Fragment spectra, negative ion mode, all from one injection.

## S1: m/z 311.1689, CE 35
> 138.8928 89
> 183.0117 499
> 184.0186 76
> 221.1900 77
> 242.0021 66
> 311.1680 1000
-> Best ion formula, uncertain: C17H27O3S-. tR 1269 s.
Peak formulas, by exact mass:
183.0117 C8H7O3S- loss of C9H20
184.0186 C8H8O3S-•
221.1900 C15H25O- loss of C2H2O2S
311.1680 C17H27O3S- (precursor)
Candidates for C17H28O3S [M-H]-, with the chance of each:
4-undecylbenzenesulfonic acid, CCCCCCCCCCCc1ccc(S(=O)(=O)O)cc1, p=0.14
4-undecan-3-ylbenzenesulfonic acid, CCCCCCCCC(CC)c1ccc(S(=O)(=O)O)cc1, p=0.07
4-undecan-2-ylbenzenesulfonic acid, CCCCCCCCCC(C)c1ccc(S(=O)(=O)O)cc1, p=0.03
not listed, p=0.76

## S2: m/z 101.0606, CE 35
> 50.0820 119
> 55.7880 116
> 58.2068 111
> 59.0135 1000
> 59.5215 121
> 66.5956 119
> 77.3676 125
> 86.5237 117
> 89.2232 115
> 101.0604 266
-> Likely formula C5H10O2 ([M-H]-, ion C5H9O2-). A better scan would help confirm this. tR 1265 s.
Peak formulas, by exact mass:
59.0135 C2H3O2- loss of C3H6
101.0604 C5H9O2- (precursor)
Candidates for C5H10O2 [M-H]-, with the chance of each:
Isopropyl acetate, CC(=O)OC(C)C, p=0.25
Propyl acetate, CCCOC(C)=O, p=0.14
isovalerate, CC(C)CC(=O)O, p=0.04
pent-4-ene-2,2-diol, C=CCC(C)(O)O, p=0.03
not listed, p=0.54

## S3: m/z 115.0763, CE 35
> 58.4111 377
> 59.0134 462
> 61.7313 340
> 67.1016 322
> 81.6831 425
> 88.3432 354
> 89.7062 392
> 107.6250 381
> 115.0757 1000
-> Best ion formula, uncertain: C6H11O2-. A better scan would help confirm this. Some main peaks are unassigned, so the spectrum may be mixed. tR 1267 s.

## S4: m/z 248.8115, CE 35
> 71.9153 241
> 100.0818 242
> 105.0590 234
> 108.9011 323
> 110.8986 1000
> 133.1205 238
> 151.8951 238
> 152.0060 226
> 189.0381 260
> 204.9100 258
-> Likely inorganic or metal-containing ion. A better scan would help confirm this. tR 1262 s.

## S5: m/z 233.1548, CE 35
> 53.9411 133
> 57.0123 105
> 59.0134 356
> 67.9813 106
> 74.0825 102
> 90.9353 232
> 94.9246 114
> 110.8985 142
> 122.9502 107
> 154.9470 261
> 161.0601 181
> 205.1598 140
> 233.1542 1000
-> Best ion formula, uncertain: C15H21O2-. tR 1261 s.

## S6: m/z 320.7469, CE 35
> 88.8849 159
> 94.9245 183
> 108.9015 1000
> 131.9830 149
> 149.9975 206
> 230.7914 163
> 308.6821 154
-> Likely inorganic or metal-containing ion. tR 1269 s.

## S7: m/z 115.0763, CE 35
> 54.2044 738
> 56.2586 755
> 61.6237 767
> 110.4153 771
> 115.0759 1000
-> Best ion formula, uncertain: C6H11O2-. A better scan would help confirm this. Some main peaks are unassigned, so the spectrum may be mixed. tR 1261 s.

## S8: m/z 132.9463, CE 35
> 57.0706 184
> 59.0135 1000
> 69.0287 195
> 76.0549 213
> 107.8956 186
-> Unassigned. tR 1266 s.

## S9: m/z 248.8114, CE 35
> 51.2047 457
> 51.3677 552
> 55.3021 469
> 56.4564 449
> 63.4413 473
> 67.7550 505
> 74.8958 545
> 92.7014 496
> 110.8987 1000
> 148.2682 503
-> Likely inorganic or metal-containing ion. A better scan would help confirm this. tR 1269 s.

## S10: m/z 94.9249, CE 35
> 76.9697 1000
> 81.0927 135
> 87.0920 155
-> Likely inorganic or metal-containing ion. A better scan would help confirm this. tR 1267 s.

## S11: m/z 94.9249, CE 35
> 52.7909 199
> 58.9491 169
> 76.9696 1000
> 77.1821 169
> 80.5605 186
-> Likely inorganic or metal-containing ion. A better scan would help confirm this. tR 1262 s.

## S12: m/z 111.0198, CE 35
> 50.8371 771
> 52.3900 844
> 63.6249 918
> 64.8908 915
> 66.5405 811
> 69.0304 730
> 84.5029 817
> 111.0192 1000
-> Ion formula C4H3N2O2-; adduct and structure open. A better scan would help confirm this. Some main peaks are unassigned, so the spectrum may be mixed. The spectrum may be mixed. tR 1263 s.

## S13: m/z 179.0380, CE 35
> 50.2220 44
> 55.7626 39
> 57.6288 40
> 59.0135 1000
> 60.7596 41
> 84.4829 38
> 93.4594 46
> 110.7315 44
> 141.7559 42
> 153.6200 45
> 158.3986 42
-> Likely formula C6H12O4S ([M-H]-, ion C6H11O4S-). A better scan would help confirm this. tR 1262 s.
Peak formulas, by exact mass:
59.0135 C2H3O2- loss of C4H8O2S

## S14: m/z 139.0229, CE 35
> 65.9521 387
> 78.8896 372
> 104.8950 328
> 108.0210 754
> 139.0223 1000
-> Ion formula C6H4NO3-; adduct and structure open. What was isolated is the M+1 isotope of that ion. tR 1262 s.

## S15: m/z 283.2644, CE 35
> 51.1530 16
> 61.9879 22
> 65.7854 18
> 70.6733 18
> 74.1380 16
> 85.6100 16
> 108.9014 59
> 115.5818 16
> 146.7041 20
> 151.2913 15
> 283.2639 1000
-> Best ion formula, uncertain: C18H35O2-. A better scan would help confirm this. tR 1266 s.

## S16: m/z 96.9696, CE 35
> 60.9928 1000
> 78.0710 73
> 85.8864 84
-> Best ion formula, uncertain: CH2ClO3-. A better scan would help confirm this. tR 1265 s.
Peak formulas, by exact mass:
60.9928 CHO3- loss of HCl
Candidates, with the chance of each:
Carbonic acid, O=C(O)O as [M+Cl]-, p=0.20
chloromethanetriol, OC(O)(O)Cl as [M-H]-, p=0.04
not listed, p=0.76

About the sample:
Sample origin: Vibrio cholerae
Mass spectrometer: Thermo Fusion Orbitrap
Strain: N16961 background
Material: bacterial cells
Method: hilic neg
This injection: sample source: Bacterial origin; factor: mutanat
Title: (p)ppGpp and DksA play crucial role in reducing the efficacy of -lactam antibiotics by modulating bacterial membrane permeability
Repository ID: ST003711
